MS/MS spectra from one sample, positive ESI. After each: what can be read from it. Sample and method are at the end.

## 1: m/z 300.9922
strong (>30%): 300.992 [C14H9N2S3+ precursor]
medium (5-30%): 165.978 [C7H4NS2+] 268.011 [C14H8N2S2+•]
weak (<5%): 267.006 225.049 [C13H9N2S+ (loss of CS2)] 166.980 224.041 269.022 197.950 [C7H4NS3+] 220.170 167.971 257.022 270.015 226.051 242.006 299.348 197.138
Assignment: Likely formula C14H8N2S3 ([M+H]+, ion C14H9N2S3+). A better scan would help confirm this. Estimated probability 0.89. Retention 6.9 min.
Possible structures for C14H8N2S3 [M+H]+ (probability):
  4,7-dithiophen-2-yl-2,1,3-benzothiadiazole, c1csc(-c2ccc(-c3cccs3)c3nsnc23)c1 27%
  not listed 73%

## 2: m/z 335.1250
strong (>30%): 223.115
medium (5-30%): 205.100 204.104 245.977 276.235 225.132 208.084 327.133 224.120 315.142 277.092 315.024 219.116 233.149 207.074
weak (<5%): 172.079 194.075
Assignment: Best ion formula, uncertain: C19H20NaO4+. Possibly formed in the source. Much of the strong signal is not assigned to this ion. Retention 7.0 min.

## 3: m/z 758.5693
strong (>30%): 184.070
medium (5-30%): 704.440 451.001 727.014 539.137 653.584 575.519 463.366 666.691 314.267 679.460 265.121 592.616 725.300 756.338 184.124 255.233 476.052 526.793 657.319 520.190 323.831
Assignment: Composition C42H81NO8P+; not identified further. Much of the strong signal is not assigned to this ion. Retention 7.0 min.

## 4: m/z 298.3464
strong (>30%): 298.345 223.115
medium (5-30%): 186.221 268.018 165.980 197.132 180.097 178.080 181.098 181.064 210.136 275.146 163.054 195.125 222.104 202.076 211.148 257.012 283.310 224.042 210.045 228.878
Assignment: Best ion formula, uncertain: C20H44N+. Much of the strong signal is not assigned to this ion. Retention 7.0 min.

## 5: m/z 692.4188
strong (>30%): 692.420 [C33H59N5NaO9+ precursor]
medium (5-30%): 579.334 [C27H48N4NaO8+] 690.398 580.338
weak (<5%): 648.394 480.252 301.141 561.316 630.378 427.215 [C17H32N4NaO7+] 422.266 636.445 479.283 [C22H40N4NaO6+] 575.495 662.394 405.245 380.966 283.150 368.911 649.397 462.292 334.849
Assignment: Best ion formula, uncertain: C33H59N5NaO9+. A better scan would help confirm this. Estimated probability 0.71. Retention 7.0 min.
Possible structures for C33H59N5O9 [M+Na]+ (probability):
  Stephensiolide I, CCCCCCCCCCCC(=O)NC1C(=O)NC(CO)C(=O)NC(CO)C(=O)NC(C(C)C)C(=O)NC(C(C)CC)C(=O)OC1C 12%
  not listed 88%

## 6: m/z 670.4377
strong (>30%): 266.212 [C16H28NO2+] 422.266 256.128 [C11H18N3O4+] 325.249 [C18H33N2O3+] 284.222 [C16H30NO3+] 353.243 [C19H33N2O4+] 231.170 [C11H23N2O3+] 335.233 [C19H31N2O3+] 404.253 [C22H34N3O4+] 423.265 440.279
medium (5-30%): 267.214 238.217 [C15H28NO+] 274.140 [C11H20N3O5+] 394.268 [C21H36N3O4+] 521.333 [C27H45N4O6+] 307.237 [C18H31N2O2+] 457.295 493.342 [C31H45N2O3+] 354.246 511.348 [C26H47N4O6+] 539.344 [C27H47N4O7+]
Assignment: Tentatively Stephensiolide I, CCCCCCCCCCCC(=O)NC1C(=O)NC(CO)C(=O)NC(CO)C(=O)NC(C(C)C)C(=O)NC(C(C)CC)C(=O)OC1C or a related isomer (C33H59N5O9, [M+H]+). Likely class: Peptidomimetics. Estimated probability 0.51. Retention 7.0 min.
Possible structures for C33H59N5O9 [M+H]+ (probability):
  Stephensiolide I, CCCCCCCCCCCC(=O)NC1C(=O)NC(CO)C(=O)NC(CO)C(=O)NC(C(C)C)C(=O)NC(C(C)CC)C(=O)OC1C 27%
  not listed 73%

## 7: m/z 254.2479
strong (>30%): 172.170 [C10H22NO+ (loss of C6H10)] 254.247 [C16H32NO+ precursor]
medium (5-30%): 173.173 213.042 207.086 216.098 181.099 195.120
weak (<5%): 174.921
Assignment: Composition C16H32NO+; not identified further. A better scan would help confirm this. Estimated probability 0.97. Retention 7.0 min.
Possible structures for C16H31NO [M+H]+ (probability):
  N-cyclohexyldecanamide, CCCCCCCCCC(=O)NC1CCCCC1 8%
  N-(3-methylcyclopentyl)decanamide, CCCCCCCCCC(=O)NC1CCC(C)C1 3%
  not listed 89%

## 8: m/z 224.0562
strong (>30%): 167.994 [C7H6NS2+ (loss of C4H8)]
medium (5-30%): 169.994 224.058 [C11H14NS2+ precursor] 168.996 168.042 170.013
weak (<5%): 209.008
Assignment: Likely formula C11H13NS2 ([M+H]+, ion C11H14NS2+). Likely class: Benzothiazoles. A better scan would help confirm this. Estimated probability 0.89. Retention 7.1 min.
Possible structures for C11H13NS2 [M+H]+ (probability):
  2-tert-butylsulfanyl-1,3-benzothiazole, CC(C)(C)Sc1nc2ccccc2s1 17%
  Butylcaptax, CCCCSc1nc2ccccc2s1 5%
  2-butan-2-ylsulfanyl-1,3-benzothiazole, CCC(C)Sc1nc2ccccc2s1 3%
  not listed 75%

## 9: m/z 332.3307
strong (>30%): 240.268 [C16H34N+ (loss of C7H8)] 332.331 [C23H42N+ precursor]
medium (5-30%): 241.272
weak (<5%): 242.288
Assignment: Tentatively Benzyl-dimethyl-tetradecylammonium, CCCCCCCCCCCCCC[N+](C)(C)Cc1ccccc1 or a related isomer (C23H42N, [M]+). Likely class: Benzene and substituted derivatives. A better scan would help confirm this. Estimated probability 0.51. Retention 7.2 min.
Possible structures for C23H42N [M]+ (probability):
  Benzyl-dimethyl-tetradecylammonium, CCCCCCCCCCCCCC[N+](C)(C)Cc1ccccc1 51%
  not listed 49%

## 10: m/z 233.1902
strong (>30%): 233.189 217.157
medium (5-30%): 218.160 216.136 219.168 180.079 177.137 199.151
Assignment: Composition C16H25O+; not identified further. A better scan would help confirm this. Retention 7.2 min.

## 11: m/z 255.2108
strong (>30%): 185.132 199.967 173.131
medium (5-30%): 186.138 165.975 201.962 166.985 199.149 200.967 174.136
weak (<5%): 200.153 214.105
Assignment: Best ion formula, uncertain: C19H27+. Possibly formed in the source. Retention 7.2 min.

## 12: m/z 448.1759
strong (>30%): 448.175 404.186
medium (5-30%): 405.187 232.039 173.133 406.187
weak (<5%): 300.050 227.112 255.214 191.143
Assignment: Precursor loses CO2 to 404.186. Retention 7.2 min.

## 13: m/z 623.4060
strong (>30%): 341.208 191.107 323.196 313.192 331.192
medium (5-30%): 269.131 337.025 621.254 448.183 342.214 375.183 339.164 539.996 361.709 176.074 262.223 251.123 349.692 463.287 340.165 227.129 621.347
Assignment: Composition C40H56NaO4+; not identified further. A better scan would help confirm this. Retention 7.2 min.

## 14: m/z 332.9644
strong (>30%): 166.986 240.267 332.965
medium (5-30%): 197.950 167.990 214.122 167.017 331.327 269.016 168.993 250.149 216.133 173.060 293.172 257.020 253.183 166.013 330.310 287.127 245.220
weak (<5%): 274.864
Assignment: Likely inorganic or metal-containing ion. A better scan would help confirm this. Estimated probability 0.69. Retention 7.3 min.

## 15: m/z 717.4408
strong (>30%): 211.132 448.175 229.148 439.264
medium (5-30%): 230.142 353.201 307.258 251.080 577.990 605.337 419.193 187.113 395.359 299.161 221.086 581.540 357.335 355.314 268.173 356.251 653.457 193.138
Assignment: Best ion formula, uncertain: C37H65O13+. A better scan would help confirm this. Much of the strong signal is not assigned to this ion. Retention 7.3 min.

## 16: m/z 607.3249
strong (>30%): 315.159 [C19H23O4+] 245.080 [C14H13O4+] 283.263 [C18H35O2+]
medium (5-30%): 605.416 506.309 207.049 [C7H11O7+] 301.137 557.287 319.201 418.723 601.005 259.082 [C11H15O7+] 429.205 [C26H30NaO4+] 319.098 [C20H15O4+] 286.209 267.145 [C11H23O7+] 209.110 591.270 357.162 311.247 353.253 [C17H37O7+] 591.104
Assignment: Composition C34H48NaO8+; not identified further. A better scan would help confirm this. Estimated probability 0.95. Retention 7.4 min.

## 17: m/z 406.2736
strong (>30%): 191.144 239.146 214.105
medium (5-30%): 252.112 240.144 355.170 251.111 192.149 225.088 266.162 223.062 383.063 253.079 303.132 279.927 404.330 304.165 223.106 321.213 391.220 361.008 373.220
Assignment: Composition C27H36NO2+; not identified further. A better scan would help confirm this. Much of the strong signal is not assigned to this ion. Retention 7.4 min.

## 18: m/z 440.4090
strong (>30%): 340.319 [C21H42NO2+] 283.263 [C18H35O2+]
medium (5-30%): 341.325 440.411 [C27H54NO3+ precursor] 284.268 300.293
weak (<5%): 342.331 301.290 384.344
Assignment: Best ion formula, uncertain: C27H54NO3+. A better scan would help confirm this. Estimated probability 0.88. Retention 7.4 min.

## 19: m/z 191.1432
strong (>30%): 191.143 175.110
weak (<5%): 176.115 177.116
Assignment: Composition C13H19O+; not identified further. A better scan would help confirm this. Retention 7.4 min.

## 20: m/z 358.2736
strong (>30%): 191.143 [C13H19O+]
medium (5-30%): 192.143 356.329 325.215 194.055 356.121 311.061 175.117 223.105 191.102 204.088 208.109
weak (<5%): 199.104 191.183 281.132 282.136 271.162
Assignment: Best ion formula, uncertain: C23H36NO2+. A better scan would help confirm this. Estimated probability 0.84. Retention 7.5 min.

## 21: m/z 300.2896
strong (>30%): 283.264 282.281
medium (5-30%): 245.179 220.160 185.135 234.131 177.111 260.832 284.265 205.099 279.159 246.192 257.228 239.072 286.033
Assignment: Composition C18H38NO2+; not identified further. A better scan would help confirm this. Retention 7.5 min.

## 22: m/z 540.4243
strong (>30%): 340.321 [C21H42NO2+] 341.325
medium (5-30%): 283.261 540.428 [C31H58NO6+ precursor]
weak (<5%): 409.309 [C28H41O2+]
Assignment: Best ion formula, uncertain: C31H58NO6+. A better scan would help confirm this. Estimated probability 0.82. Retention 7.5 min.

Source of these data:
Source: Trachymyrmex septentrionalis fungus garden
Instrument: maXis
Study design: Fungus garden samples from the ant Trachymyrmex septentrionalis were collected at several sites and extracted for untargeted LC-MS/MS. The data serve as a test set for the Network Annotation Propagation tool, with no experimental comparison.
Run details: method: C18 reversed phase, ESI, maXis Q-TOF; material: fungus garden; extract: dichloromethane/methanol
Dataset: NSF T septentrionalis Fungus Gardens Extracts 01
